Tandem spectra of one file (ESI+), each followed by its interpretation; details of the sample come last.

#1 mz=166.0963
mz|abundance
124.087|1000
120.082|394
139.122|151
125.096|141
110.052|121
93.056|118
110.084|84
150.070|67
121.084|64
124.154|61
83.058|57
Tentative formulas, best first: C8H12N3O+, score 0.42. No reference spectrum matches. Eluted at 553 s.

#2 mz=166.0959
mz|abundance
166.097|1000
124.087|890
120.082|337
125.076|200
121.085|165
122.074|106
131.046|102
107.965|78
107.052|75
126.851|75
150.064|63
The ion is C8H12N3O+. A better scan would help confirm this. Eluted at 552 s.

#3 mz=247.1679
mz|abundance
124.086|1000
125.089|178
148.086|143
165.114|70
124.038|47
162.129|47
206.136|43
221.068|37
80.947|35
The ion is C12H19N6+. A better scan would help confirm this. Eluted at 596 s.
Peak assignments: 165.114 C8H13N4+; 148.086 C8H10N3+; 124.086 C6H10N3+

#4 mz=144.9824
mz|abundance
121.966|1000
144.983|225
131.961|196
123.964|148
Likely inorganic or metal-containing ion. A better scan would help confirm this. Eluted at 563 s.

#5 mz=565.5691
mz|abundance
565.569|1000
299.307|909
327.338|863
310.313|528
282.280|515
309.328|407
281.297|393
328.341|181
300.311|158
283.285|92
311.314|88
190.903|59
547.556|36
[M+H]+ of C36H72N2O2; probably N-[2-(hexadecanoylamino)ethyl]octadecanamide, CCCCCCCCCCCCCCCCCC(=O)NCCNC(=O)CCCCCCCCCCCCCCC or a near isomer. Eluted at 575 s.
Peak assignments: 565.569 C36H73N2O2+ (precursor); 327.338 C20H43N2O+; 310.313 C20H40NO+; 309.328 C20H41N2+; 299.307 C18H39N2O+; 282.280 C18H36NO+; 281.297 C18H37N2+
Possible structures for C36H72N2O2 [M+H]+ (probability): N-[2-(hexadecanoylamino)ethyl]octadecanamide, CCCCCCCCCCCCCCCCCC(=O)NCCNC(=O)CCCCCCCCCCCCCCC (71%); not listed (29%)

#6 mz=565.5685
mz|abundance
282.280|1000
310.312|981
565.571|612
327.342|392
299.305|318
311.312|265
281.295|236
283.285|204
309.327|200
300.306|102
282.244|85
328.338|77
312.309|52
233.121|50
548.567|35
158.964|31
[M+H]+ of C36H72N2O2; probably N-[2-(hexadecanoylamino)ethyl]octadecanamide, CCCCCCCCCCCCCCCCCC(=O)NCCNC(=O)CCCCCCCCCCCCCCC or a near isomer. Eluted at 573 s.
Peak assignments: 565.571 C36H73N2O2+ (precursor); 310.312 C20H40NO+; 309.327 C20H41N2+; 299.305 C18H39N2O+; 282.280 C18H36NO+; 282.244 C17H32NO2+; 281.295 C18H37N2+
Possible structures for C36H72N2O2 [M+H]+ (probability): N-[2-(hexadecanoylamino)ethyl]octadecanamide, CCCCCCCCCCCCCCCCCC(=O)NCCNC(=O)CCCCCCCCCCCCCCC (72%); not listed (28%)

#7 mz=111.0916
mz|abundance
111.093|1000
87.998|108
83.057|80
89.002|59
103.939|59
Ion formula probably C6H11N2+. Eluted at 593 s.

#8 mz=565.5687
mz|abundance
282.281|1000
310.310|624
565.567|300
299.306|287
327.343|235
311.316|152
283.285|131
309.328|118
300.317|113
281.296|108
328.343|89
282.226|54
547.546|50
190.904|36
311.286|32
[M+H]+ of C36H72N2O2; probably N-[2-(hexadecanoylamino)ethyl]octadecanamide, CCCCCCCCCCCCCCCCCC(=O)NCCNC(=O)CCCCCCCCCCCCCCC or a near isomer. Eluted at 573 s.
Peak assignments: 565.567 C36H73N2O2+ (precursor); 310.310 C20H40NO+; 309.328 C20H41N2+; 299.306 C18H39N2O+; 282.281 C18H36NO+; 281.296 C18H37N2+
Possible structures for C36H72N2O2 [M+H]+ (probability): N-[2-(hexadecanoylamino)ethyl]octadecanamide, CCCCCCCCCCCCCCCCCC(=O)NCCNC(=O)CCCCCCCCCCCCCCC (72%); not listed (28%)

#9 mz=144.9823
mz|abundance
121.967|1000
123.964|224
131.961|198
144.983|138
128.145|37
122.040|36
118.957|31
Likely inorganic or metal-containing ion. Eluted at 596 s.

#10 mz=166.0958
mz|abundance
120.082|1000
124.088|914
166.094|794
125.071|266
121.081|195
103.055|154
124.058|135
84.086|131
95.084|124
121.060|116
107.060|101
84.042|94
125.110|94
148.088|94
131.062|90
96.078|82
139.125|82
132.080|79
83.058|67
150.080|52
Tentative formulas, best first: C8H12N3O+, score 0.63. The first would be C8H11N3O as [M+H]+. Assuming C8H12N3O+: peaks explained: 148.088 C8H10N3+, 125.071 C6H9N2O+, 107.060 C6H7N2+, 95.084 C7H11+. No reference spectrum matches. Eluted at 551 s.

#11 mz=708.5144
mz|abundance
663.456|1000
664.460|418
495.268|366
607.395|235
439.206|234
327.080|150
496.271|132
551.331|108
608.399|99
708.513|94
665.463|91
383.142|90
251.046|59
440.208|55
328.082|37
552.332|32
Precursor loses C2H7N to 663.456. Tentative formulas, best first: C37H75NO9P+, score 0.16. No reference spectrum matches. Eluted at 591 s.

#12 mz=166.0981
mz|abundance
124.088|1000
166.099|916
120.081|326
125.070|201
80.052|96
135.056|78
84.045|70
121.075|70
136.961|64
Precursor loses C2H2O to 124.088. Tentative formulas, best first: C8H12N3O+, score 0.56. The first would be C8H11N3O as [M+H]+. Assuming C8H12N3O+: assigned ions: 135.056 C7H7N2O+, 125.070 C6H9N2O+, 124.088 C6H10N3+, 121.075 C7H9N2+, 84.045 C4H6NO+. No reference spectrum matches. Eluted at 584 s.

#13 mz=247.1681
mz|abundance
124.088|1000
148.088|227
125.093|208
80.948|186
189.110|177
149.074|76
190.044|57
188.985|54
Ion formula probably C16H23O2+. Eluted at 595 s.

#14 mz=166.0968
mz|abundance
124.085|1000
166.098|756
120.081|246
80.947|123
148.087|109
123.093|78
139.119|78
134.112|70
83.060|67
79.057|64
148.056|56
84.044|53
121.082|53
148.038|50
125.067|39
Ion C8H12N3O+, likely [M+H]+ of C8H11N3O; structure open. Eluted at 582 s.
Peak assignments: 166.098 C8H12N3O+ (precursor); 148.087 C8H10N3+; 124.085 C6H10N3+; 123.093 C7H11N2+; 84.044 C4H6NO+; 83.060 C4H7N2+

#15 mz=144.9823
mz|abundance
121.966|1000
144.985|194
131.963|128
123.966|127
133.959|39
Likely inorganic or metal-containing ion. Eluted at 597 s.

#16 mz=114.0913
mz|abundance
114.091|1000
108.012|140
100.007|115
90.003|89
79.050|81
Ion formula probably C6H12NO+. Eluted at 545 s.

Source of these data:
Study organism: Escherichia coli
MS platform: maXis 4G
Preparation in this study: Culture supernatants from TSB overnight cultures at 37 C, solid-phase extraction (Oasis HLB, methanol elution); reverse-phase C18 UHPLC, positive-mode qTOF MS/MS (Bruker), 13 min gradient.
Extract: solid-phase extraction, methanol eluate
Medium: tryptic soy broth
Material: culture supernatant
Project: AMG Bloom Attack
